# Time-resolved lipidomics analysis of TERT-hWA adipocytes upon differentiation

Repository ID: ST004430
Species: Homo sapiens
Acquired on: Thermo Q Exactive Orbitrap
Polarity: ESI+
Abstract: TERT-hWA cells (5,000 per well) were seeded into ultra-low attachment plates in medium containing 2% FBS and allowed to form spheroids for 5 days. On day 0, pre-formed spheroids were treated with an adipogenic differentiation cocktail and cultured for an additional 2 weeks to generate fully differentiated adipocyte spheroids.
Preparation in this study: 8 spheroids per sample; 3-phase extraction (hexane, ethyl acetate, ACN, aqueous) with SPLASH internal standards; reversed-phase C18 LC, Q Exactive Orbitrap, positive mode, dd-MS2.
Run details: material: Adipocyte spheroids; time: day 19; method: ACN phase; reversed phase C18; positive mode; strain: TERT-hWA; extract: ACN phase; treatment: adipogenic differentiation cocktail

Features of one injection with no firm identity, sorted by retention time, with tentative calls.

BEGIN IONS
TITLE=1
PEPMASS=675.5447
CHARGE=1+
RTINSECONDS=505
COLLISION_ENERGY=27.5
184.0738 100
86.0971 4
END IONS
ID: Likely formula C37H75N2O6P ([M+H]+, ion C37H76N2O6P+). Class: Sphingolipids. Estimated probability 0.89.

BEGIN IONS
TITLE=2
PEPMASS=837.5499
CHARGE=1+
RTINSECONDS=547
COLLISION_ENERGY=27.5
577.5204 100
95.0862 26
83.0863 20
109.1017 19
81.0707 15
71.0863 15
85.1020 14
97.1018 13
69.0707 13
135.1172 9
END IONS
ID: Likely formula C43H81O13P ([M+H]+, ion C43H82O13P+). Class: Glycerophospholipids. Estimated probability 0.90.

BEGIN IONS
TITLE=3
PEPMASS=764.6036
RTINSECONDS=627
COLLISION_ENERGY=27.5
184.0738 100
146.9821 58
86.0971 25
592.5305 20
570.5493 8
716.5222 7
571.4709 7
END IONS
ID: Likely multiply charged ion. Another ion of the same compound would help confirm this. Estimated probability 0.90. The spectrum may be mixed.

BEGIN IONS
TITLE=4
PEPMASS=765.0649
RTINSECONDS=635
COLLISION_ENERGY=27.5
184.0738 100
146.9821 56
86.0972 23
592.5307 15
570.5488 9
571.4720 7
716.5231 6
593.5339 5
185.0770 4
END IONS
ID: Likely multiply charged ion. Another ion of the same compound would help confirm this. Estimated probability 0.90. The spectrum may be mixed.

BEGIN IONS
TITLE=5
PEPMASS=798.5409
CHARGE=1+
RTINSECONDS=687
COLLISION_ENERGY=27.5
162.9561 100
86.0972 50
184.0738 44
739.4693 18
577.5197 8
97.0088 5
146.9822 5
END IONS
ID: Mass differences fit C3H9N to 739.4693. Likely formula C42H82NO8P ([M+K]+, ion C42H82KNO8P+). Class: Glycerophospholipids. Estimated probability 0.86.

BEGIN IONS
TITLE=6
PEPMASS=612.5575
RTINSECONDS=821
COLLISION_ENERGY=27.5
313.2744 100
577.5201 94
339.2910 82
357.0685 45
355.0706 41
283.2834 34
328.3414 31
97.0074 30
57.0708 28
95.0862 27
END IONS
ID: Mass differences fit H2O + NH3 to 577.5201. Composition C37H74NO5+; not identified further.

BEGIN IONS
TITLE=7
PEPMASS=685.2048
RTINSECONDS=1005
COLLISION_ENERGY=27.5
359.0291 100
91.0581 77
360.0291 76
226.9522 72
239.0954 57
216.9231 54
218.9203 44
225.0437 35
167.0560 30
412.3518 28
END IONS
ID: No confident formula. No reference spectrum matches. The spectrum may be mixed.

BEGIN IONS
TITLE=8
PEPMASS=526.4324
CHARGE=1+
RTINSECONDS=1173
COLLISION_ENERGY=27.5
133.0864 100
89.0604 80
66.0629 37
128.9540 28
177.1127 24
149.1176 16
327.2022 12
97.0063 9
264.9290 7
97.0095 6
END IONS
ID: Tentative composition C27H60NO8+. The call may need more than this one scan. Estimated probability 0.69.
Ranked candidates for C27H56O8 [M+NH4]+: CCCCCCCCCCCCCOCCOCCOCCOCCOCCOCCOCCO (28%); CC(C)CCCCCCCCCCOCCOCCOCCOCCOCCOCCOCCO (3%); something else (69%)

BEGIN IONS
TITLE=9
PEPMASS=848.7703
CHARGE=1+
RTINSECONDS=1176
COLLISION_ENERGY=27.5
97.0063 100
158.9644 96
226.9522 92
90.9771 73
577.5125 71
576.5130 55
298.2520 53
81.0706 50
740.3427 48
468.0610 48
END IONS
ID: Composition C53H102NO6+; not identified further. A better scan would help confirm this. Some main peaks are unassigned, so the spectrum may be mixed.

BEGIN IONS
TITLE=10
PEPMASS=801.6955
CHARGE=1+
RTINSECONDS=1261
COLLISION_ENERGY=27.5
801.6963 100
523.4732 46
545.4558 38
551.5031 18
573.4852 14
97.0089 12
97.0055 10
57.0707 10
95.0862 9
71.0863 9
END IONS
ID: Likely formula C49H94O6 ([M+Na]+, ion C49H94NaO6+). Class: Glycerolipids. Estimated probability 0.89.

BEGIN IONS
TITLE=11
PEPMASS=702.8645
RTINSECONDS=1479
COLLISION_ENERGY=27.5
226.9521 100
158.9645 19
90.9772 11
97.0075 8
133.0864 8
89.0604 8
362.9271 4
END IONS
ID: Small ions: 133.0864 C6H13O3+, 89.0604 C4H9O2+. No confident formula. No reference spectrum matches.

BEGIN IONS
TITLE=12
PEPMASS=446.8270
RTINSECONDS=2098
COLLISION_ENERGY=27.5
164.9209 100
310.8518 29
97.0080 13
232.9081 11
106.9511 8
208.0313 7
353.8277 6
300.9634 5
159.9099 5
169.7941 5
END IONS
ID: Likely inorganic or metal-containing ion. Estimated probability 0.80.
